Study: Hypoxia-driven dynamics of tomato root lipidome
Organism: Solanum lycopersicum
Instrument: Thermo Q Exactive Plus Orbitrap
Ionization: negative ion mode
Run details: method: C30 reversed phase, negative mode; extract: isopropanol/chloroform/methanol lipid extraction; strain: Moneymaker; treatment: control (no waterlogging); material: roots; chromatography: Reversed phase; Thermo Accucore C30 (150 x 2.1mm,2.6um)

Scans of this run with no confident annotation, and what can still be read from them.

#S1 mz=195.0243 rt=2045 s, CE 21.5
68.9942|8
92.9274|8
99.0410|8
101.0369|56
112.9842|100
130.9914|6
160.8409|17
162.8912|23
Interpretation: Likely inorganic or metal-containing ion. (p = 0.80) The spectrum may be mixed.

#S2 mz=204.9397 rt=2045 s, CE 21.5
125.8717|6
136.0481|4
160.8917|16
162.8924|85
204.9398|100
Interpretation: Likely inorganic or metal-containing ion. (p = 0.80)

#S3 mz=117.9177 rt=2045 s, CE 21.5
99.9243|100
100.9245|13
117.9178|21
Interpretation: Likely inorganic or metal-containing ion. A better scan would help confirm this. (p = 0.78) The spectrum may be mixed.

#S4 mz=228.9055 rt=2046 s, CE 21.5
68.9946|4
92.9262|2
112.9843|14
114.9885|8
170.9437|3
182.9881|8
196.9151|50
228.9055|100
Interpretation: Likely inorganic or metal-containing ion. (p = 0.80)

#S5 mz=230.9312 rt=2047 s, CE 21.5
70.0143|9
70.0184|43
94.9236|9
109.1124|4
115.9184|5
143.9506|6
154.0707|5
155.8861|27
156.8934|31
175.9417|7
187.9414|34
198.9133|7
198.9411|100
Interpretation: Likely inorganic or metal-containing ion. (p = 0.80)

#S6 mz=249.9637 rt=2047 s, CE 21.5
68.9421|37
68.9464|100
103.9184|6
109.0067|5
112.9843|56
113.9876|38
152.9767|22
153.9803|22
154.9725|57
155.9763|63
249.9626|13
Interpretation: Likely inorganic or metal-containing ion. (p = 0.80)

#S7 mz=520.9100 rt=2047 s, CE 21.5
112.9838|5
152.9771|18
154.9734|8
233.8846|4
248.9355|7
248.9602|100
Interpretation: Likely inorganic or metal-containing ion. (p = 0.80)

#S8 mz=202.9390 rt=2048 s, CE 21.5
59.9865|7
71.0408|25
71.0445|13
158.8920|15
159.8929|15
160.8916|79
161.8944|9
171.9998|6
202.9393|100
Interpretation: Likely inorganic or metal-containing ion. (p = 0.80)

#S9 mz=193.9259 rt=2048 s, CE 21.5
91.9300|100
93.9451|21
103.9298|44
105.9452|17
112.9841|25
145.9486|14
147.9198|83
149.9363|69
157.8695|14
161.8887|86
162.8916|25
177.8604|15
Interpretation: Likely inorganic or metal-containing ion. (p = 0.80) The spectrum may be mixed.

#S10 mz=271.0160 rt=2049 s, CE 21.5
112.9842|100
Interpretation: Likely inorganic or metal-containing ion. (p = 0.80)

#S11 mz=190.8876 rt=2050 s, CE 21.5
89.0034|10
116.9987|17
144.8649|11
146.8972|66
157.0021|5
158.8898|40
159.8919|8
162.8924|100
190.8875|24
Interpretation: Likely inorganic or metal-containing ion. (p = 0.80)

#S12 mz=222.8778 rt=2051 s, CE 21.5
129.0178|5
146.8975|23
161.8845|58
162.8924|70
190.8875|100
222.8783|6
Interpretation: Likely inorganic or metal-containing ion. (p = 0.80)

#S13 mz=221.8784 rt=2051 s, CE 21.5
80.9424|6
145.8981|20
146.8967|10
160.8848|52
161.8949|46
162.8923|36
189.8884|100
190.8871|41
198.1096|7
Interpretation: Likely inorganic or metal-containing ion. (p = 0.80)

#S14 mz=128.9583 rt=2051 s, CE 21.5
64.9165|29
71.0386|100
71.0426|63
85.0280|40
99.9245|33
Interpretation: Likely inorganic or metal-containing ion. A better scan would help confirm this. (p = 0.78) The spectrum may be mixed.

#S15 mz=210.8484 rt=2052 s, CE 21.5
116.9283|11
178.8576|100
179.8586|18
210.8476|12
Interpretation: Likely inorganic or metal-containing ion. (p = 0.80)

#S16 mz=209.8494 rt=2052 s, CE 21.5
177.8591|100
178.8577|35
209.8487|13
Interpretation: Likely inorganic or metal-containing ion. A better scan would help confirm this. (p = 0.78)

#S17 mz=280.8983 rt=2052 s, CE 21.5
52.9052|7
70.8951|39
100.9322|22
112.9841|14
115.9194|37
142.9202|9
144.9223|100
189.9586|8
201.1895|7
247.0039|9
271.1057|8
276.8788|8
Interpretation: Likely inorganic or metal-containing ion. (p = 0.80)

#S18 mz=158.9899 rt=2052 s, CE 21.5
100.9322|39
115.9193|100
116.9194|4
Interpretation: Likely inorganic or metal-containing ion. (p = 0.80) The spectrum may be mixed.

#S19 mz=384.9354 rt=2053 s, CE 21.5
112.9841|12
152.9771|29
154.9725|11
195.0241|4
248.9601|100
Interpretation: Likely inorganic or metal-containing ion. (p = 0.80)

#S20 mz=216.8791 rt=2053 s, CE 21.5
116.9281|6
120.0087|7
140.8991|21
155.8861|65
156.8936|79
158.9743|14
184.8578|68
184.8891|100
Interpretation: Likely inorganic or metal-containing ion. (p = 0.80)

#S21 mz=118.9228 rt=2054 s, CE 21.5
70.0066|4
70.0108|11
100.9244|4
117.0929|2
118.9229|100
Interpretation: Likely inorganic or metal-containing ion. A better scan would help confirm this. (p = 0.78)

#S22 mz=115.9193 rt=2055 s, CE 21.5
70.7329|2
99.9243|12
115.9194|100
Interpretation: Likely inorganic or metal-containing ion. A better scan would help confirm this. (p = 0.78)

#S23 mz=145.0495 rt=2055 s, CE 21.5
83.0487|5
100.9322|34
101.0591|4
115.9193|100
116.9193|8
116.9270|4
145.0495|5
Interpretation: Likely inorganic or metal-containing ion. (p = 0.80) The spectrum may be mixed.

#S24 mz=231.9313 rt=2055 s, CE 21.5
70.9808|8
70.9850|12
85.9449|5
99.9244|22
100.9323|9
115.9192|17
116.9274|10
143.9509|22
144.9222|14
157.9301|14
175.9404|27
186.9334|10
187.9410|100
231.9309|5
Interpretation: Likely inorganic or metal-containing ion. (p = 0.80)

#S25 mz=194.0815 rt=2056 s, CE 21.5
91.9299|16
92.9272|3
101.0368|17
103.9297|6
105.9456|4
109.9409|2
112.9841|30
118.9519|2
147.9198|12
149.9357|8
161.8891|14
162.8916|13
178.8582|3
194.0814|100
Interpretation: Likely inorganic or metal-containing ion. (p = 0.80)

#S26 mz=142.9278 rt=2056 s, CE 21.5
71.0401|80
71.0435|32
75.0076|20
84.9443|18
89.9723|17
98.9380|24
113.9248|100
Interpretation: Likely inorganic or metal-containing ion. A better scan would help confirm this. (p = 0.78)

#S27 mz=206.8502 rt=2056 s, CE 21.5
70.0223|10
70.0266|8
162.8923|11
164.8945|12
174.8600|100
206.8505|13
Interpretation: Likely inorganic or metal-containing ion. (p = 0.80)

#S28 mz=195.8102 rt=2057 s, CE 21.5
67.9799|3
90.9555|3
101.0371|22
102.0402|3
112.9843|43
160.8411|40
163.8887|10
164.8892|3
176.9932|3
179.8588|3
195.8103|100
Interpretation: Likely inorganic or metal-containing ion. (p = 0.80)

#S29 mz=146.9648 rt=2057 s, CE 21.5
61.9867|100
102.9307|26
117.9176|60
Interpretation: Likely inorganic or metal-containing ion. (p = 0.80)
